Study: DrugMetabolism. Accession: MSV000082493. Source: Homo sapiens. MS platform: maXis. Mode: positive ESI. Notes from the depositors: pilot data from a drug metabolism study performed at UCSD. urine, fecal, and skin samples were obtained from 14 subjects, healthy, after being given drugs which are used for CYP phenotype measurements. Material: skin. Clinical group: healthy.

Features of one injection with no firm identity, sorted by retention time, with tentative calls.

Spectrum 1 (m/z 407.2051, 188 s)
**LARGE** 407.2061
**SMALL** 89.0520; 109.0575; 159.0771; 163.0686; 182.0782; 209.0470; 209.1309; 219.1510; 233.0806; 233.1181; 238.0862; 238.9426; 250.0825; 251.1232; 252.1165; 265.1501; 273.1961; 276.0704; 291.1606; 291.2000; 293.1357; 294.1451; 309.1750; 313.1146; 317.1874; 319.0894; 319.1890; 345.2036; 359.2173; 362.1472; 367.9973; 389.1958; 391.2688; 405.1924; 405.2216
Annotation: Tentative composition C22H31O7+. A better scan would help confirm this.

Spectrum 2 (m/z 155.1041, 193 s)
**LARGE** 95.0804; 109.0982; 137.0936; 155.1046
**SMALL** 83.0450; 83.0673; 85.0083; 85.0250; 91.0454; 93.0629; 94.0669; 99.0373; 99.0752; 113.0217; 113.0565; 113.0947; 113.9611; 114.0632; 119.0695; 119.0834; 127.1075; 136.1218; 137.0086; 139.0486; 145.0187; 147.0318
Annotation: Tentative composition C7H16NaO2+. A better scan would help confirm this.

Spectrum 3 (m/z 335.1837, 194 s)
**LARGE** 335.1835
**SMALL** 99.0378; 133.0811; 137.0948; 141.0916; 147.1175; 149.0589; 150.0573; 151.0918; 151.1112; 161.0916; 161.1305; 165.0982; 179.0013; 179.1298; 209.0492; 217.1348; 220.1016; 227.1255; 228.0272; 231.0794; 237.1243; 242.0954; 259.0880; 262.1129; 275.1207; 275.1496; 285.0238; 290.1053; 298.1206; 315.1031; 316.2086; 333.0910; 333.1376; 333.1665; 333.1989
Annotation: Tentative composition C17H28NaO5+. Another ion of the same compound would help confirm this.

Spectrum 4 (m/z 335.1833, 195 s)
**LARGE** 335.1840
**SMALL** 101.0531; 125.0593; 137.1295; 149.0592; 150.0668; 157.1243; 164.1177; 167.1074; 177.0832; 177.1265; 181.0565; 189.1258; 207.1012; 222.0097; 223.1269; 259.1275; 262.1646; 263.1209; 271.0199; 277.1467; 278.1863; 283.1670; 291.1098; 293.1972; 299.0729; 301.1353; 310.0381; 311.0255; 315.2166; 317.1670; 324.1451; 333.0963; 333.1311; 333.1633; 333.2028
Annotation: Tentative composition C17H28NaO5+. Another ion of the same compound would help confirm this.

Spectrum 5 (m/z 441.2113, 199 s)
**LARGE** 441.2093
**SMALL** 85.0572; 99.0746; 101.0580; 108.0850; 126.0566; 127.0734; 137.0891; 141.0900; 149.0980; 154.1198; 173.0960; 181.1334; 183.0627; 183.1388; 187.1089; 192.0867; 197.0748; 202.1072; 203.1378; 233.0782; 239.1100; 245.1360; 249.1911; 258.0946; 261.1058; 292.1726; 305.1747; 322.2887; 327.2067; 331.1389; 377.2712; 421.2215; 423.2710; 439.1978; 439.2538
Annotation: Tentative composition C20H34NaO9+. A better scan would help confirm this.

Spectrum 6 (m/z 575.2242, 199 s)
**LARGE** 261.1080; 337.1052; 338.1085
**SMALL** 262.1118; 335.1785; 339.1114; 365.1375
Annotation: Tentative composition C31H36NaO9+.
Assigned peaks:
  261.1080 C13H18NaO4+

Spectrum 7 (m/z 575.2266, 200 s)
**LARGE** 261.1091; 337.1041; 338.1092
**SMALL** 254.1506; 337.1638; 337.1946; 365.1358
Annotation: Tentative composition C31H36NaO9+.

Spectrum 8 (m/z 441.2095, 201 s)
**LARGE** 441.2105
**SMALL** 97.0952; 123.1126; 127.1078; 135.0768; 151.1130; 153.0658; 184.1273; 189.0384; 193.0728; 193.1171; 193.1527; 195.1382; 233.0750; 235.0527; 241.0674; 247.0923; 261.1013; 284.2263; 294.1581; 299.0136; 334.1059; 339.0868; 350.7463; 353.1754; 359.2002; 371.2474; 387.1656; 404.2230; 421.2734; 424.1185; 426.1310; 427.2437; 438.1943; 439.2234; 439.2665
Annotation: Composition C20H34NaO9+; not identified further. A better scan would help confirm this.

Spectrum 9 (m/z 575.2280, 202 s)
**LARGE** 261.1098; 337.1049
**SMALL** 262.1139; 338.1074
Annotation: Tentative composition C31H36NaO9+.

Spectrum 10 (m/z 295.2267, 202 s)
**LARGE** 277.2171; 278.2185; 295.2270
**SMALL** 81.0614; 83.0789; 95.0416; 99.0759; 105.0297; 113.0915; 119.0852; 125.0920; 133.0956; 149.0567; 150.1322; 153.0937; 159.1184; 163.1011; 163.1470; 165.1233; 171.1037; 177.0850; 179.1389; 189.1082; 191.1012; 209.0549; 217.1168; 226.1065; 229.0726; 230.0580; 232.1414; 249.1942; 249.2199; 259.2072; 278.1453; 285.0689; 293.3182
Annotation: Composition C18H31O3+; not identified further. Some main peaks are unassigned, so the spectrum may be mixed.

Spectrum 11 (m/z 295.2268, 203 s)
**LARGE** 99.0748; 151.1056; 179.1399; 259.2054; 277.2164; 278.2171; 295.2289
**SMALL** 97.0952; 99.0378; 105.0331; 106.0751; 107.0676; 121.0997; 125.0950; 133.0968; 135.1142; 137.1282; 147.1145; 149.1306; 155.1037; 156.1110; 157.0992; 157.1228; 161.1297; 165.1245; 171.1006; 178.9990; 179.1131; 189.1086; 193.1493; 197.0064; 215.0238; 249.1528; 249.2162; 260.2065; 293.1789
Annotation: Composition C18H31O3+; not identified further.

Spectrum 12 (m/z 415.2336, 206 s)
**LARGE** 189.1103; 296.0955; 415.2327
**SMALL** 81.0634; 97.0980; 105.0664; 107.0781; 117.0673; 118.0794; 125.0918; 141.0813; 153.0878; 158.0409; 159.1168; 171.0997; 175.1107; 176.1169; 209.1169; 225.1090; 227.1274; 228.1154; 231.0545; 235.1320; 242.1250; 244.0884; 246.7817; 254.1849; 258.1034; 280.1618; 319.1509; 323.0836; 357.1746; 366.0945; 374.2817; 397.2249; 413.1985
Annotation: Composition C21H35O8+; not identified further. Another ion of the same compound would help confirm this.

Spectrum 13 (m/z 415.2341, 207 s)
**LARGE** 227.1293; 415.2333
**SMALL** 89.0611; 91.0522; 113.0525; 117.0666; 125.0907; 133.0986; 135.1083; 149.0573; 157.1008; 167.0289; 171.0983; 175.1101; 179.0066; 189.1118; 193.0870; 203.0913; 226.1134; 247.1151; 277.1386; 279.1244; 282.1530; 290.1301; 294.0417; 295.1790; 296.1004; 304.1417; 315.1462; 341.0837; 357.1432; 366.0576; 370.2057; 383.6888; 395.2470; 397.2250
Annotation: Tentative composition C21H35O8+. Another ion of the same compound would help confirm this.

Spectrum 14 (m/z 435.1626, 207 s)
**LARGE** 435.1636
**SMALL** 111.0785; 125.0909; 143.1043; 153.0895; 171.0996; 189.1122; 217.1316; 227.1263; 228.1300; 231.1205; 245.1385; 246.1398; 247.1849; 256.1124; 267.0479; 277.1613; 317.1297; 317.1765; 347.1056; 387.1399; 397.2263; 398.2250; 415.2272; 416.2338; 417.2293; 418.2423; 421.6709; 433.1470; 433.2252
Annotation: Tentative composition C20H28NaO9+. A better scan would help confirm this.
Assigned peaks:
  189.1122 C9H17O4+
  245.1385 C12H21O5+ (loss of C8H7NaO4)
  277.1613 C13H25O6+ (loss of C7H3NaO3)
  317.1765 C19H25O4+ (loss of CH3NaO5)
  347.1056 C16H20NaO7+ (loss of C4H8O2)
  387.1399 C19H24NaO7+ (loss of CH4O2)
  435.1636 C20H28NaO9+ (precursor)

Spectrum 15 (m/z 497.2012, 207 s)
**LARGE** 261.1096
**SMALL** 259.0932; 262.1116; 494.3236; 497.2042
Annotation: Tentative composition C22H34NaO11+. A better scan would help confirm this.
